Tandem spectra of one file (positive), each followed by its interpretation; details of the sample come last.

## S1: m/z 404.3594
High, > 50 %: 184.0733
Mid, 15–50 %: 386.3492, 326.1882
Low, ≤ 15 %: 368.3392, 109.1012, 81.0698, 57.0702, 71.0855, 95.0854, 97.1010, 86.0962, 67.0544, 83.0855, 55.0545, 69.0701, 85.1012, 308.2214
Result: Precursor loses H2O to 386.3492, 2 H2O to 368.3392. By mass alone: 109.1012 C8H13+, 95.0854 C7H11+, 81.0698 C6H9+, 71.0855 C5H11+, 57.0702 C4H9+. Retention time: 14.2 min.

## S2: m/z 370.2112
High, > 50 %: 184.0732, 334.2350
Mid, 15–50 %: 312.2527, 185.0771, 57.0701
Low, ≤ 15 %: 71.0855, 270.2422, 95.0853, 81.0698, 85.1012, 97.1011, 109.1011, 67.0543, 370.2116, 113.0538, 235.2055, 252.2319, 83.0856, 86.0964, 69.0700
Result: Precursor loses HCl to 334.2350. By mass alone: 95.0853 C7H11+, 85.1012 C6H13+, 81.0698 C6H9+, 71.0855 C5H11+, 57.0701 C4H9+. Retention time: 14.3 min.

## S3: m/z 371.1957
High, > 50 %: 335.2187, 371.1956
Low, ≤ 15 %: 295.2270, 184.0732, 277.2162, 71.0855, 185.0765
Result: Tentative composition C18H33ClNaO4+. Confidence 0.67. Retention time: 14.4 min.
Structure candidates for C18H33ClO4 [M+Na]+, most likely first: CCC(Cl)C1OC(C)(CC(CC)C(O)CC(=O)OC)CC1CC, p=0.10; other, p=0.90
Peaks: 371.1956 precursor; 335.2187 C18H32NaO4+ (loss of HCl); 295.2270 C18H31O3+ (loss of H2ClNaO); 277.2162 C18H29O2+ (loss of H4ClNaO2)

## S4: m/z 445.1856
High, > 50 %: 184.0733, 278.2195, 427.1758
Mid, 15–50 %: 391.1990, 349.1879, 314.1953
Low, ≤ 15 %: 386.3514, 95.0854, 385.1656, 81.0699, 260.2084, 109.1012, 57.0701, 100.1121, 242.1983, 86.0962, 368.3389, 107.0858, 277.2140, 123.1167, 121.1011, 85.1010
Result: Precursor loses H2O to 427.1758, C2H4O2 to 385.1656. By mass alone: 123.1167 C9H15+, 121.1011 C9H13+, 109.1012 C8H13+, 107.0858 C8H11+, 100.1121 C6H14N+, 95.0854 C7H11+, 86.0962 C5H12N+, 85.1010 C6H13+, 81.0699 C6H9+, 57.0701 C4H9+. Retention time: 14.4 min.

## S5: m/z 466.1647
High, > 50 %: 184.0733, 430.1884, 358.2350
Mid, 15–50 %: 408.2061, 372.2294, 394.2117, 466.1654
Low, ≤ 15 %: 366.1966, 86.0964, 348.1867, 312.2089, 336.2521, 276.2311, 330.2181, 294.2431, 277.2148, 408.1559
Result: Precursor loses HCl to 430.1884. By mass alone: 86.0964 C5H12N+. Retention time: 14.5 min.

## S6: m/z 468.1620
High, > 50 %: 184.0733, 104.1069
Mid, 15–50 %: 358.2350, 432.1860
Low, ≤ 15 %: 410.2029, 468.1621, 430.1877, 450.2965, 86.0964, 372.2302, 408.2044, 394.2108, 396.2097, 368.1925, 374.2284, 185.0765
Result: Precursor loses HCl to 432.1860. By mass alone: 104.1069 C5H14NO+, 86.0964 C5H12N+. Retention time: 14.5 min.

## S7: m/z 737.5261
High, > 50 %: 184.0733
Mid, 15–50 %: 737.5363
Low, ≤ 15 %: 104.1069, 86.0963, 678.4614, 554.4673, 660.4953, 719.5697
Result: By mass alone: 104.1069 C5H14NO+, 86.0963 C5H12N+. Retention time: 14.5 min.

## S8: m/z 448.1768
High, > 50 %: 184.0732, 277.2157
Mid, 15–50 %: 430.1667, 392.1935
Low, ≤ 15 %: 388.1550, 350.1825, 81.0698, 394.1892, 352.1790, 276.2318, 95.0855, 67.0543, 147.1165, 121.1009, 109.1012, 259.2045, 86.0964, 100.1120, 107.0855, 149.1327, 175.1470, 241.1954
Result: Precursor loses H2O to 430.1667, C2H4O2 to 388.1550. By mass alone: 149.1327 C11H17+, 147.1165 C11H15+, 121.1009 C9H13+, 109.1012 C8H13+, 107.0855 C8H11+, 100.1120 C6H14N+, 95.0855 C7H11+, 86.0964 C5H12N+, 81.0698 C6H9+, 67.0543 C5H7+. Retention time: 14.6 min.

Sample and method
Source: Homo sapiens
Method: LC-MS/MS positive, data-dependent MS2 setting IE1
Material: serum
Study: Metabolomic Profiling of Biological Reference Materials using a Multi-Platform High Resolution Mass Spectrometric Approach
Tags: Metabolomics, Biofluid
Accession: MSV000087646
